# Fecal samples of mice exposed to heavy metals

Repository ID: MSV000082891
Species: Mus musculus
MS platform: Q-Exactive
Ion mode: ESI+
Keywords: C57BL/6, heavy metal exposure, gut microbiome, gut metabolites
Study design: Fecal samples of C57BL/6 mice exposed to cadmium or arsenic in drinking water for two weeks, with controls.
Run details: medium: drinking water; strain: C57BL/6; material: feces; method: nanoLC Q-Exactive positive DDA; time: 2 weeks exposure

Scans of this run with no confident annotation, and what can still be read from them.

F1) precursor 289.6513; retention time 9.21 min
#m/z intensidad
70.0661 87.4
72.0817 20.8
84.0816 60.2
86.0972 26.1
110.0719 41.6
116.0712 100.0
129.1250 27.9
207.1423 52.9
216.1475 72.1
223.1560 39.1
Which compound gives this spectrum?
Low-mass fragments fit 86.0972 C5H12N+, 84.0816 C5H10N+, 72.0817 C4H10N+, 70.0661 C4H8N+. Formula: undetermined. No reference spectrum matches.

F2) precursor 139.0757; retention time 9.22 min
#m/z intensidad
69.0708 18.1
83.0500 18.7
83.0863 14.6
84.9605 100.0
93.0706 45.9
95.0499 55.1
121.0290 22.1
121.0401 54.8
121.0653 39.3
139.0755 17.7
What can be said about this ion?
Likely formula C8H10O2 ([M+H]+, ion C8H11O2+).
Assigned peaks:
  69.0708 C5H9+
  83.0500 C5H7O+
  83.0863 C6H11+
  93.0706 C7H9+
  95.0499 C6H7O+
  121.0653 C8H9O+
  139.0755 C8H11O2+ precursor
Candidates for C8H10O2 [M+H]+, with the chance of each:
  2-Phenoxyethanol, OCCOc1ccccc1, p=12%
  4-Hydroxyphenylethanol, OCCc1ccc(O)cc1, p=8%
  not listed, p=80%

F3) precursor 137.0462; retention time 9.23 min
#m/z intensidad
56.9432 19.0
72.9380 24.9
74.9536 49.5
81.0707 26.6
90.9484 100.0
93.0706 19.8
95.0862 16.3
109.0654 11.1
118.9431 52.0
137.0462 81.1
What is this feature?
Ion formula probably C5H5N4O+. Some main peaks are unassigned, so the spectrum may be mixed.

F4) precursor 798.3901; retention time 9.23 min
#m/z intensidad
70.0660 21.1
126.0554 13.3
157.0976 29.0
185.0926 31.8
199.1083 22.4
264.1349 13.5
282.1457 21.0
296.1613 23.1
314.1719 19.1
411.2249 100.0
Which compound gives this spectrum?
Low-mass fragments fit 126.0554 C6H8NO2+, 70.0660 C4H8N+. Formula: undetermined. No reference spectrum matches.

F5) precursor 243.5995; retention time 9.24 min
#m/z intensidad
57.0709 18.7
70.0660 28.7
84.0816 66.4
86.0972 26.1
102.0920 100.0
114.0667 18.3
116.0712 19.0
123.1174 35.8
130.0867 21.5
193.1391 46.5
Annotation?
Formula: undetermined. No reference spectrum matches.

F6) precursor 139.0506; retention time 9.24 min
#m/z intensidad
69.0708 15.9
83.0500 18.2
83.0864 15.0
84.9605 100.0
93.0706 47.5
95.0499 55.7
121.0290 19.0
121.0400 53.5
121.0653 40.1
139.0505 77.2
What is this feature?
Likely formula C6H6N2O2 ([M+H]+, ion C6H7N2O2+). Some main peaks are unassigned, so the spectrum may be mixed.

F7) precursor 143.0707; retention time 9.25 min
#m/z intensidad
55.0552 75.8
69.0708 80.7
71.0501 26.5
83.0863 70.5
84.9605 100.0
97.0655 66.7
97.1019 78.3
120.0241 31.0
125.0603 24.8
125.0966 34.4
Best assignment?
Likely formula C7H10O3 ([M+H]+, ion C7H11O3+).
Assigned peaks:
  55.0552 C4H7+
  69.0708 C5H9+
  71.0501 C4H7O+
  97.0655 C6H9O+
  125.0603 C7H9O2+

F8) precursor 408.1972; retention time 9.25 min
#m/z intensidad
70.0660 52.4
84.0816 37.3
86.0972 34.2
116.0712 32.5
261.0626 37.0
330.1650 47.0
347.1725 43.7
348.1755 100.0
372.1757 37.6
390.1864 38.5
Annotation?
Low-mass fragments fit 116.0712 C5H10NO2+, 86.0972 C5H12N+, 84.0816 C5H10N+, 70.0660 C4H8N+. Formula: undetermined. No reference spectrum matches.

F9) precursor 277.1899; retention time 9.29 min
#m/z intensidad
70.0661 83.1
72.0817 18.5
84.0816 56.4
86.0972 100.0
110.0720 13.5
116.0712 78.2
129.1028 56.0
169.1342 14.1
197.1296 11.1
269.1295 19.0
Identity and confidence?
Low-mass fragments fit 129.1028 C6H13N2O+, 116.0712 C5H10NO2+, 86.0972 C5H12N+, 84.0816 C5H10N+, 72.0817 C4H10N+, 70.0661 C4H8N+. Formula: undetermined. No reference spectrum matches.

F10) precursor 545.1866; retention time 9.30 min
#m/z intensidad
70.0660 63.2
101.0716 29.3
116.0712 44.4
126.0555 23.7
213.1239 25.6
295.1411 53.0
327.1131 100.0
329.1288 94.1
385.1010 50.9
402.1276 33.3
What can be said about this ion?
Low-mass fragments fit 126.0555 C6H8NO2+, 116.0712 C5H10NO2+, 101.0716 C4H9N2O+, 70.0660 C4H8N+. Tentative formulas, best first: C27H23F2N8O3+, score 0.48; C24H24F3N8O4+, score 0.48. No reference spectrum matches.

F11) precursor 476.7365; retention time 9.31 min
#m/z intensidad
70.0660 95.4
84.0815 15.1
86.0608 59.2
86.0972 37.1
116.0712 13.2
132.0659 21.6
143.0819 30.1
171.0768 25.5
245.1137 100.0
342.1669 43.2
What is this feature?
Low-mass fragments fit 171.0768 C7H11N2O3+, 143.0819 C6H11N2O2+, 132.0659 C5H10NO3+, 116.0712 C5H10NO2+, 86.0972 C5H12N+, 86.0608 C4H8NO+, 84.0815 C5H10N+, 70.0660 C4H8N+. Formula: undetermined. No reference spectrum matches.

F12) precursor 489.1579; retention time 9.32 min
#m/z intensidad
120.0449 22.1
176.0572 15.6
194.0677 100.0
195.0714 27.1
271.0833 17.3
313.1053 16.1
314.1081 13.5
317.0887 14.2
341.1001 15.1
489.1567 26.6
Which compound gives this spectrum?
Tentative formulas, best first: C24H24F3N4O2S+, score 0.25. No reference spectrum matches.

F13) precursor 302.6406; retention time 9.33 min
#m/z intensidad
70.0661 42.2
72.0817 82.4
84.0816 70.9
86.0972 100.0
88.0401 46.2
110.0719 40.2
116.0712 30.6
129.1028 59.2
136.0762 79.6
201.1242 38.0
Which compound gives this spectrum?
Low-mass fragments fit 88.0401 C3H6NO2+, 86.0972 C5H12N+, 84.0816 C5H10N+, 72.0817 C4H10N+, 70.0661 C4H8N+. Formula: undetermined. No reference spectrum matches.

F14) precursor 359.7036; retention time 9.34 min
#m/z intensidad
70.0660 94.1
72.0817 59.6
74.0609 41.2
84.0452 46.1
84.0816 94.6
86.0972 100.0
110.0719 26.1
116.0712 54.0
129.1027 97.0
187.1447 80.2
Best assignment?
Low-mass fragments fit 129.1027 C6H13N2O+, 116.0712 C5H10NO2+, 110.0719 C5H8N3+, 86.0972 C5H12N+, 84.0816 C5H10N+, 84.0452 C4H6NO+, 74.0609 C3H8NO+, 72.0817 C4H10N+, 70.0660 C4H8N+. Formula: undetermined. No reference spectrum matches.

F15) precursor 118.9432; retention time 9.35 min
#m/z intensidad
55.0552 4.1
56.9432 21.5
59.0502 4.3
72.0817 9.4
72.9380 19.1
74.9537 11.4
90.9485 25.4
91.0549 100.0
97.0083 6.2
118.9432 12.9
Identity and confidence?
Reads as iron adduct ion (FeCH3O3+).

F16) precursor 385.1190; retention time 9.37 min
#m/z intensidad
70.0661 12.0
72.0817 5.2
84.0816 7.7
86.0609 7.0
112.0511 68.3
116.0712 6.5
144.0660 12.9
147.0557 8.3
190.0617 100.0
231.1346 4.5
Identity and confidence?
Low-mass fragments fit 144.0660 C6H10NO3+, 116.0712 C5H10NO2+, 112.0511 C4H6N3O+, 86.0609 C4H8NO+, 84.0816 C5H10N+, 72.0817 C4H10N+, 70.0661 C4H8N+. Tentative formulas, best first: C15H21N4O6S+, score 0.09. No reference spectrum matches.

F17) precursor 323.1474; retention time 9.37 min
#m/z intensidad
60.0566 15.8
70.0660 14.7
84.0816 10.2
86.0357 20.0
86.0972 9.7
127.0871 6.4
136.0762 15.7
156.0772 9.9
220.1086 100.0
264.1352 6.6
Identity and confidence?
Low-mass fragments fit 156.0772 C6H10N3O2+, 136.0762 C8H10NO+, 127.0871 C6H11N2O+, 86.0972 C5H12N+, 84.0816 C5H10N+, 70.0660 C4H8N+. Formula: undetermined. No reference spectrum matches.

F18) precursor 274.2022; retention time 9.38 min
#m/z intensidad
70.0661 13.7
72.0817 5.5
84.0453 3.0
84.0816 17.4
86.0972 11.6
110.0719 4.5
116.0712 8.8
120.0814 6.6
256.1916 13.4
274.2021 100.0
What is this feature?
Likely formula C14H27NO4 ([M+H]+, ion C14H28NO4+).
Assigned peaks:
  70.0661 C4H8N+
  72.0817 C4H10N+
  84.0453 C4H6NO+
  84.0816 C5H10N+
  86.0972 C5H12N+
  116.0712 C5H10NO2+
  120.0814 C8H10N+
  256.1916 C14H26NO3+
  274.2021 C14H28NO4+ precursor
Candidates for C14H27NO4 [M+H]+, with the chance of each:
  2-(nonylamino)pentanedioic acid, CCCCCCCCCNC(CCC(=O)O)C(=O)O, p=11%
  not listed, p=89%

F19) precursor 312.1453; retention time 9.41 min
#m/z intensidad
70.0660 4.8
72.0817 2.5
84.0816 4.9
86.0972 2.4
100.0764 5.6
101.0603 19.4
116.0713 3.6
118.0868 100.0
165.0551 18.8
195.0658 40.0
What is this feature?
Ion formula probably C15H22NO6+.
Assigned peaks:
  70.0660 C4H8N+
  84.0816 C5H10N+
  100.0764 C5H10NO+
  101.0603 C5H9O2+
  118.0868 C5H12NO2+
  165.0551 C9H9O3+
  195.0658 C10H11O4+

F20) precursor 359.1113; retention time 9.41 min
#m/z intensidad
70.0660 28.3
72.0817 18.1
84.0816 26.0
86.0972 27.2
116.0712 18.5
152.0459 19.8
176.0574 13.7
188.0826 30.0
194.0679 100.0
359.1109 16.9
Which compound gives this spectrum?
Ion formula probably C15H15N6O5+. This ion alone may not settle the call.
Assigned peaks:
  70.0660 C4H8N+
  84.0816 C5H10N+
  116.0712 C5H10NO2+
  152.0459 C6H6N3O2+
  176.0574 C7H6N5O+
  188.0826 C10H10N3O+
  194.0679 C7H8N5O2+
  359.1109 C15H15N6O5+ precursor

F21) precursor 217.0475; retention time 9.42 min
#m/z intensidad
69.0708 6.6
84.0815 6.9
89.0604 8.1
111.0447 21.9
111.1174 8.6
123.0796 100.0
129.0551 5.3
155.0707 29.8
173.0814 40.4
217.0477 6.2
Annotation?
The ion is C10H10NaO4+. This ion alone may not settle the call. Some main peaks are unassigned, so the spectrum may be mixed.

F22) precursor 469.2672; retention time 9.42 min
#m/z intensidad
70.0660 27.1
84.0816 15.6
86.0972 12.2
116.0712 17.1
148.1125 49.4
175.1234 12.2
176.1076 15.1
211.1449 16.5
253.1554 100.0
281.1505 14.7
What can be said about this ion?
Low-mass fragments fit 148.1125 C10H14N+, 116.0712 C5H10NO2+, 86.0972 C5H12N+, 84.0816 C5H10N+, 70.0660 C4H8N+. Tentative formulas, best first: C22H37N4O7+, score 0.08. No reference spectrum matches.

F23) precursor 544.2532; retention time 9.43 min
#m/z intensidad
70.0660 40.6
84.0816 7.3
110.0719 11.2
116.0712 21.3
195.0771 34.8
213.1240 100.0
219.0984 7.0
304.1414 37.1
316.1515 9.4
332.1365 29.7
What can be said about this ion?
Ion formula probably C25H34N7O7+.
Assigned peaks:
  70.0660 C4H8N+
  84.0816 C5H10N+
  110.0719 C5H8N3+
  116.0712 C5H10NO2+
  195.0771 C9H11N2O3+
  213.1240 C10H17N2O3+
  219.0984 C8H15N2O5+
  316.1515 C13H22N3O6+
  332.1365 C15H18N5O4+

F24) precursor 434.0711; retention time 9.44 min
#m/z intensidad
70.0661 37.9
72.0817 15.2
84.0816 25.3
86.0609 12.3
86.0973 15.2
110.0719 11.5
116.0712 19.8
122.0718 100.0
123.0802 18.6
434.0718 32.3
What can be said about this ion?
Low-mass fragments fit 122.0718 C6H8N3+, 116.0712 C5H10NO2+, 110.0719 C5H8N3+, 86.0973 C5H12N+, 86.0609 C4H8NO+, 84.0816 C5H10N+, 72.0817 C4H10N+, 70.0661 C4H8N+. Tentative formulas, best first: C13H17N5O10P+, score 0.17. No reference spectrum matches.

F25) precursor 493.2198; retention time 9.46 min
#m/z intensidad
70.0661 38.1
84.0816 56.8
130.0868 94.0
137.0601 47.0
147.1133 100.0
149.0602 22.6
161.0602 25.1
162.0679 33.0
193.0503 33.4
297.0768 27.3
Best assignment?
Low-mass fragments fit 147.1133 C6H15N2O2+, 130.0868 C6H12NO2+, 84.0816 C5H10N+, 70.0661 C4H8N+. Tentative formulas, best first: C24H33N2O9+, score 0.17. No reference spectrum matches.

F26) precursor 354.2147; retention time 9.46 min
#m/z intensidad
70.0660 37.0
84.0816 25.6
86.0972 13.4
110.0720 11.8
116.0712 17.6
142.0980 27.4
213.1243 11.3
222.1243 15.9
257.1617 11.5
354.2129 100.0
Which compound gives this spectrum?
Low-mass fragments fit 142.0980 C6H12N3O+, 116.0712 C5H10NO2+, 110.0720 C5H8N3+, 86.0972 C5H12N+, 84.0816 C5H10N+, 70.0660 C4H8N+. Tentative formulas, best first: C16H28N5O4+, score 0.44. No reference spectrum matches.

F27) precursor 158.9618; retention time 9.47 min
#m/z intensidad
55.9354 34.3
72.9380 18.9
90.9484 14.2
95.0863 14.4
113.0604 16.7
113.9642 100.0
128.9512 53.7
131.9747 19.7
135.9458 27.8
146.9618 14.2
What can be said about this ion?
Likely inorganic or metal-containing ion.

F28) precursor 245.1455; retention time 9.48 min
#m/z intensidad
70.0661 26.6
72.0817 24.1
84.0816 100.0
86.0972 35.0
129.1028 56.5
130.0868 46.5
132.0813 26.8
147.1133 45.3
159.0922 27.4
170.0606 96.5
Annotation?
Low-mass fragments fit 129.1028 C6H13N2O+, 86.0972 C5H12N+, 84.0816 C5H10N+, 72.0817 C4H10N+, 70.0661 C4H8N+. Formula: undetermined. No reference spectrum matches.

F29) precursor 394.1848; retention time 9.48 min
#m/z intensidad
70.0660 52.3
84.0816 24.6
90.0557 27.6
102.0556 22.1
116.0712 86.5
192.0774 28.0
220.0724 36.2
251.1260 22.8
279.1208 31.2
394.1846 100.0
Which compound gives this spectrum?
Low-mass fragments fit 116.0712 C5H10NO2+, 102.0556 C4H8NO2+, 90.0557 C3H8NO2+, 84.0816 C5H10N+, 70.0660 C4H8N+. Formula: undetermined. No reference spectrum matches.

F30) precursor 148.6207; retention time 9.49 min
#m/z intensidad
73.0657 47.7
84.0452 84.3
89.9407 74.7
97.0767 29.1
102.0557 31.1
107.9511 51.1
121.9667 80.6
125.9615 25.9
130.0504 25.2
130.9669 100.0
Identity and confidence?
Formula: undetermined. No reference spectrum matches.

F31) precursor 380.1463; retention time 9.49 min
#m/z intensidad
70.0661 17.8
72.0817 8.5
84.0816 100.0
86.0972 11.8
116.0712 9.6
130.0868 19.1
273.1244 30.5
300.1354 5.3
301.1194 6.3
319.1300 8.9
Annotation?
Tentative formulas, best first: C17H22N3O7+, score 0.70. The first would be C17H21N3O7 as [M+H]+. Under C17H22N3O7+: fragments: 319.1300 C16H19N2O5+, 301.1194 C16H17N2O4+, 300.1354 C16H18N3O3+, 273.1244 C15H17N2O3+, 130.0868 C6H12NO2+, 116.0712 C5H10NO2+, 86.0972 C5H12N+, 84.0816 C5H10N+, 72.0817 C4H10N+, 70.0661 C4H8N+. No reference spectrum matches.

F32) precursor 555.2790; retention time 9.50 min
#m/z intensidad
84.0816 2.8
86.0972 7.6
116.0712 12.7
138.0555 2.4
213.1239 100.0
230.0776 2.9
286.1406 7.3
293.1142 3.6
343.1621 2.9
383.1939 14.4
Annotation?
Likely formula C24H38N6O9 ([M+H]+, ion C24H39N6O9+).
Assigned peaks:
  86.0972 C5H12N+
  116.0712 C5H10NO2+
  213.1239 C10H17N2O3+
  286.1406 C12H20N3O5+
  383.1939 C17H27N4O6+

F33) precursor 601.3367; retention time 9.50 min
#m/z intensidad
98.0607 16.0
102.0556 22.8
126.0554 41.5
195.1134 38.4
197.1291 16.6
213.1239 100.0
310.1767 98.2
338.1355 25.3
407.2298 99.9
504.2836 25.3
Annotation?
Likely O=C(O)C1CCCN1C(=O)C1CCCN1C(=O)C1CCCN1C(=O)C1CCCN1C(=O)C1CCCN1C(=O)C1CCCN1 or a close isomer (C30H44N6O7, [M+H]+).
Assigned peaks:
  98.0607 C5H8NO+
  102.0556 C4H8NO2+
  126.0554 C6H8NO2+
  195.1134 C10H15N2O2+
  197.1291 C10H17N2O2+
  213.1239 C10H17N2O3+
  338.1355 C15H20N3O6+
  407.2298 C20H31N4O5+
  504.2836 C25H38N5O6+
Candidates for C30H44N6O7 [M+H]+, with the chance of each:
  O=C(O)C1CCCN1C(=O)C1CCCN1C(=O)C1CCCN1C(=O)C1CCCN1C(=O)C1CCCN1C(=O)C1CCCN1, p=72%
  not listed, p=28%

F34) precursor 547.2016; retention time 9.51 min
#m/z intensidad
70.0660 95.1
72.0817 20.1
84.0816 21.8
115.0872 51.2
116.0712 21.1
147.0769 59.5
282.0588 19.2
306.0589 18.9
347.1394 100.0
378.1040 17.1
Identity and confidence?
Low-mass fragments fit 147.0769 C5H11N2O3+, 116.0712 C5H10NO2+, 115.0872 C5H11N2O+, 84.0816 C5H10N+, 72.0817 C4H10N+, 70.0660 C4H8N+. Formula: undetermined. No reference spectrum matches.
